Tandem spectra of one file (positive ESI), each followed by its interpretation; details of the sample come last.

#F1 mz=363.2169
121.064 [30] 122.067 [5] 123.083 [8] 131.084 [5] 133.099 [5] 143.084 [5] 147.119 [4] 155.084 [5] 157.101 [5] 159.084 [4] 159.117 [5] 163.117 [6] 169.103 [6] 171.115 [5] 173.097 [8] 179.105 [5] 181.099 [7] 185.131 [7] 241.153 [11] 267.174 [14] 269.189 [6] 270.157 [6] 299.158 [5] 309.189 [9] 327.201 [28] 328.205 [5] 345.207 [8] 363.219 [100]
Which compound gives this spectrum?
[M+H]+ of C21H30O5; a weak lead is Hydrocortisone, CC12CCC(=O)C=C1CCC1C2C(O)CC2(C)C1CCC2(O)C(=O)CO or something close to it. Retention 265 s.

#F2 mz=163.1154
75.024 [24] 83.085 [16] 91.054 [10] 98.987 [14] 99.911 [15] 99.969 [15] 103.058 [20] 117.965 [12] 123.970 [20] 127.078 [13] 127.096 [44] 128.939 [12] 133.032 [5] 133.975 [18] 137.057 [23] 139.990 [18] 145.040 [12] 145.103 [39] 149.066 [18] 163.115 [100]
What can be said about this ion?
Tentative composition C8H19OS+. A better scan would help confirm this. Retention 265 s.

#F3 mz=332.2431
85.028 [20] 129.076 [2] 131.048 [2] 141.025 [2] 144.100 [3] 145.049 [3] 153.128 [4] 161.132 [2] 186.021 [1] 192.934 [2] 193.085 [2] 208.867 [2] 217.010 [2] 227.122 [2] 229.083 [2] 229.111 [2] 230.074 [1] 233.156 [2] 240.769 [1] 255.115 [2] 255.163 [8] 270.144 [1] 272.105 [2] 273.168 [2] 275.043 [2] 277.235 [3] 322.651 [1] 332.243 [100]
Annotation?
Ion formula C17H34NO5+; adduct and structure open. Retention 267 s.

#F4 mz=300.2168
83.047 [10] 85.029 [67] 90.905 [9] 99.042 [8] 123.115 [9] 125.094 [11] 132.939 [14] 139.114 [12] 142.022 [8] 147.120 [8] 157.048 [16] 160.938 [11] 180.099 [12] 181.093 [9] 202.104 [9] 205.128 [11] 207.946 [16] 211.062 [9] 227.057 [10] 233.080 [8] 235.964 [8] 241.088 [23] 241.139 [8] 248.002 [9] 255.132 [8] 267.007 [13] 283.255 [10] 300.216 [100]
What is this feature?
Tentative composition C16H30NO4+. Retention 267 s.

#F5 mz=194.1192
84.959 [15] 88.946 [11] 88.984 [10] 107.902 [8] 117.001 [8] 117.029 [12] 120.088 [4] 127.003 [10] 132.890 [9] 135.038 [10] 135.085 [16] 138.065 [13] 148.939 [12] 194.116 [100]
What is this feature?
Likely inorganic or metal-containing ion. A better scan would help confirm this. Confidence 0.78. Retention 271 s.

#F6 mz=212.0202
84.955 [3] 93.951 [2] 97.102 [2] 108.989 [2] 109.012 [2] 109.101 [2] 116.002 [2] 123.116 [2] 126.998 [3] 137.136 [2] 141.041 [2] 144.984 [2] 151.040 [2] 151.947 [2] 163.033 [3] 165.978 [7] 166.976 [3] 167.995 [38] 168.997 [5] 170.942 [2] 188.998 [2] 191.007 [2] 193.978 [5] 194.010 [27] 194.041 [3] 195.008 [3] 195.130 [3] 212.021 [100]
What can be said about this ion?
Ion formula C9H10NOS2+; adduct and structure open. A better scan would help confirm this. Retention 280 s.

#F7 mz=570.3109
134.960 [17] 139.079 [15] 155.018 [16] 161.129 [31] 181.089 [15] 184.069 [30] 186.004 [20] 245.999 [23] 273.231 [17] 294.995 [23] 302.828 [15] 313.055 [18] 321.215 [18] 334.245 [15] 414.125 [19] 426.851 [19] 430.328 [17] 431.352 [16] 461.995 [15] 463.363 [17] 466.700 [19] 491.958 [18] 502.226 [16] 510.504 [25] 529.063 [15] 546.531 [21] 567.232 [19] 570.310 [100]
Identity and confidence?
Tentative composition C29H48NO8S+. A better scan would help confirm this. Some main peaks are unassigned, so the spectrum may be mixed. Retention 280 s.

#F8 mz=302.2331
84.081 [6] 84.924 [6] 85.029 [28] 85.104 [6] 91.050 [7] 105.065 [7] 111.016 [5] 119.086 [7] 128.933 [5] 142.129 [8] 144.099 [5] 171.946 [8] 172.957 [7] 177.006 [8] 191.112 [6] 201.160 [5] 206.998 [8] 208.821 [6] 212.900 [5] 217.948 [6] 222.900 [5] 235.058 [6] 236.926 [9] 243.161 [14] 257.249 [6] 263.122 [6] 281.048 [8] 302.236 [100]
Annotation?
Mass differences fit C3H9N to 243.161. Fragments with one fitting formula: 85.029 C4H5O2+, 84.081 C5H10N+. No confident formula. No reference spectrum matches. Retention 281 s.

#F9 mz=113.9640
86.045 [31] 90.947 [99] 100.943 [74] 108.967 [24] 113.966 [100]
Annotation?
Likely inorganic or metal-containing ion. Confidence 0.65. Retention 282 s.

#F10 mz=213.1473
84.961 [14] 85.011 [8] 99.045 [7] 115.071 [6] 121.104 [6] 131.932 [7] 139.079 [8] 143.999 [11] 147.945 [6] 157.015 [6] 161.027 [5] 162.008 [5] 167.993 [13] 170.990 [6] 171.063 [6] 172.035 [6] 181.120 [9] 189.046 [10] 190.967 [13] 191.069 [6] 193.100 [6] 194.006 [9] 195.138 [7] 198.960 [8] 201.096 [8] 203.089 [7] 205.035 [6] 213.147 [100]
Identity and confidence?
Mass differences fit H2O to 195.138. No confident formula. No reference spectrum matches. Retention 282 s.

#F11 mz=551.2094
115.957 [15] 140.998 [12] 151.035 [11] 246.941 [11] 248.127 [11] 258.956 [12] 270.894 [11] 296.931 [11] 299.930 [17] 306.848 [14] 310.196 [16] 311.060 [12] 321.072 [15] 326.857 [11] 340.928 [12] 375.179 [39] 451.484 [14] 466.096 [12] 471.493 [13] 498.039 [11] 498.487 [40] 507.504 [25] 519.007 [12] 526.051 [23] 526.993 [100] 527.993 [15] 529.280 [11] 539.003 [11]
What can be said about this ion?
Tentative composition C25H36NaO12+. A better scan would help confirm this. Some main peaks are unassigned, so the spectrum may be mixed. Retention 285 s.

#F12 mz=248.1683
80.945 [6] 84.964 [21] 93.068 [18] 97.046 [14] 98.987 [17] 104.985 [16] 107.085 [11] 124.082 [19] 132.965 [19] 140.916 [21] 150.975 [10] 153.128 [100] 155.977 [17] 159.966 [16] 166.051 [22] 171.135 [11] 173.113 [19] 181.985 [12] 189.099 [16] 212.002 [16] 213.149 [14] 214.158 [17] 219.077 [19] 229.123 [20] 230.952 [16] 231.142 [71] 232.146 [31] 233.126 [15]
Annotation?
Tentative composition C12H26NO2S+. A better scan would help confirm this. Some main peaks are unassigned, so the spectrum may be mixed. Retention 286 s.

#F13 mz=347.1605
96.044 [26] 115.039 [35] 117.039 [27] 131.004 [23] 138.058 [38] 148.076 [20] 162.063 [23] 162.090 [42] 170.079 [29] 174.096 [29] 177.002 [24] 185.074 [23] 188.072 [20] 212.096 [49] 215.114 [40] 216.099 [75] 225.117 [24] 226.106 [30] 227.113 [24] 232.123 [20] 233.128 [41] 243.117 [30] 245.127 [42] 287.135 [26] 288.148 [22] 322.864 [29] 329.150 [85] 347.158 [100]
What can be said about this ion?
Mass differences fit H2O to 329.150. Fragments with one fitting formula: 115.039 C5H7O3+. No confident formula. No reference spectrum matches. Retention 291 s.

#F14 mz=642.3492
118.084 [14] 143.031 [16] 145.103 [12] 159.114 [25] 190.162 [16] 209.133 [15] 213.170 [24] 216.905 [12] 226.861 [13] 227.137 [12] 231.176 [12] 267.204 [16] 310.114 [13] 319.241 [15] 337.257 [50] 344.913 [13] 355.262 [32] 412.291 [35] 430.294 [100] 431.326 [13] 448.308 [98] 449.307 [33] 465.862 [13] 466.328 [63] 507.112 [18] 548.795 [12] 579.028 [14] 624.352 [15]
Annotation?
Tentative composition C32H52NO12+. Confidence 0.89. Retention 291 s.
Structure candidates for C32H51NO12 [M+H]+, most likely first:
- CC(CCC(=O)NCC(=O)O)C1CCC2C3C(O)CC4CC(OC5OC(C(=O)O)C(O)C(O)C5O)CCC4(C)C3CC(O)C12C: 19%
- CC(CCC(=O)NCC(=O)O)C1CCC2C3CCC4CC(OC5OC(C(=O)O)C(O)C(O)C5O)CC(O)C4(C)C3CC(O)C12C: 12%
- something else: 69%
Fragment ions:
- 209.133 C16H17+
- 231.176 C16H23O+
- 310.114 C11H20NO9+
- 319.241 C24H31+
- 355.262 C24H35O2+
- 412.291 C19H42NO8+
- 430.294 C26H40NO4+
- 448.308 C26H42NO5+
- 449.307 C30H41O3+
- 466.328 C27H46O6+•

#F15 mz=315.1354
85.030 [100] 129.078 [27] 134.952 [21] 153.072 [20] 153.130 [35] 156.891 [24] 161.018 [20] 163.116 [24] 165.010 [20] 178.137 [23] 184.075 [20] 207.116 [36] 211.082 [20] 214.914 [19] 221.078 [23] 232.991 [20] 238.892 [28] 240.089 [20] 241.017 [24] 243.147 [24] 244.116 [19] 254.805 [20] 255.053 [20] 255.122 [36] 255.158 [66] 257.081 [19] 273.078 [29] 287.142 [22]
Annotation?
Tentative composition C17H19N2O4+. A better scan would help confirm this. Retention 295 s.

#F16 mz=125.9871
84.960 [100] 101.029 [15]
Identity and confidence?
Likely inorganic or metal-containing ion. Confidence 0.80. Retention 297 s.

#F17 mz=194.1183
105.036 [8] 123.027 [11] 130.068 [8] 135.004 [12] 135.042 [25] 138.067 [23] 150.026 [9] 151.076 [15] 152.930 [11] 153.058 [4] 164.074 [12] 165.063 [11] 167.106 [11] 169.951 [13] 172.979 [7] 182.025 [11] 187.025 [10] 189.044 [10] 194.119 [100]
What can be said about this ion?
Tentative composition C11H16NO2+. A better scan would help confirm this. Retention 298 s.

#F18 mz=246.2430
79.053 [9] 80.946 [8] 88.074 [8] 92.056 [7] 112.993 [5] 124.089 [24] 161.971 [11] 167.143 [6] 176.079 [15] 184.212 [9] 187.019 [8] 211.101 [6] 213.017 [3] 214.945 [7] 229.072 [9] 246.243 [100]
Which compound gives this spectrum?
Tentative composition C14H32NO2+. Retention 301 s.

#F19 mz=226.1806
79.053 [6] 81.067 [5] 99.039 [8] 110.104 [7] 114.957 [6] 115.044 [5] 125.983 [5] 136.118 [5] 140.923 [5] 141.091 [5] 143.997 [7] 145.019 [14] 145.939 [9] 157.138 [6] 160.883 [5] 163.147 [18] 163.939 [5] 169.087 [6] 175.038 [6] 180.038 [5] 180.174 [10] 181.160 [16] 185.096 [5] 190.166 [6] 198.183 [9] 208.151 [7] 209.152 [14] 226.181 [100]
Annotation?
Tentative composition C13H24NO2+. Retention 306 s.

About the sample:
Source: Homo sapiens
MS platform: maXis 4G
Preparation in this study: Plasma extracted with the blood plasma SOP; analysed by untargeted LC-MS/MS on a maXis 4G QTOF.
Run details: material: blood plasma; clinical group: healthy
Title: Nobel twin study blood plasma
Accession: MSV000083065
